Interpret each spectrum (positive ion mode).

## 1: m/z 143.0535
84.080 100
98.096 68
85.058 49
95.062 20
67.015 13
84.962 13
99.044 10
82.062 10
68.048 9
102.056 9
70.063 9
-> No confident formula. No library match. Retention 0.2 min.

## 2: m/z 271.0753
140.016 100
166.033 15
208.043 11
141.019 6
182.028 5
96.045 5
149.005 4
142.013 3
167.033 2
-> [M+H]+ of C11H14N2O4S, probably 3-(Cystein-S-yl)paracetamol, CC(=O)Nc1ccc(O)c(SCC(N)C(=O)O)c1. Likely class: Carboxylic acids and derivatives. (p = 0.73). Retention 0.5 min.
Peaks: 208.043 C10H10NO2S+ (loss of CH5NO2); 166.033 C8H8NOS+ (loss of C3H7NO3); 140.016 C6H6NOS+ (loss of C5H9NO3); 96.045 C5H6NO+ (loss of C6H9NO3S)
Possible structures for C11H14N2O4S [M+H]+ (probability): 3-(Cystein-S-yl)paracetamol, CC(=O)Nc1ccc(O)c(SCC(N)C(=O)O)c1 (0.73); CC(=O)Nc1ccc(O)cc1SCC(N)C(=O)O (0.04); not listed (0.23)

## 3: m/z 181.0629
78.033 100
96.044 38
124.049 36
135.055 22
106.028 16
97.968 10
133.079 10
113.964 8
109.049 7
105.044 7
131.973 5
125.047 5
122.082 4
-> No confident formula. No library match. Retention 1.1 min.

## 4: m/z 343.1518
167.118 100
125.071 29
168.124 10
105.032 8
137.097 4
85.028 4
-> Losses from the precursor: C6H8O6 to 167.118. Low-mass fragments fit 125.071 C6H9N2O+. Tentative formulas, best first: C16H19N6O3+, score 0.29. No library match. Retention 3.2 min.

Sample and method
Source: Homo sapiens
Instrument: maXis
Study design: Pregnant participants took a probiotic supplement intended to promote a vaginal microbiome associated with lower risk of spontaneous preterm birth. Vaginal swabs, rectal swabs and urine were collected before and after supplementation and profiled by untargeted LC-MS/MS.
Material: urine
Method: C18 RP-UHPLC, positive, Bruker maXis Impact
Treatment: before probiotic supplement
Clinical group: pregnant
Dataset: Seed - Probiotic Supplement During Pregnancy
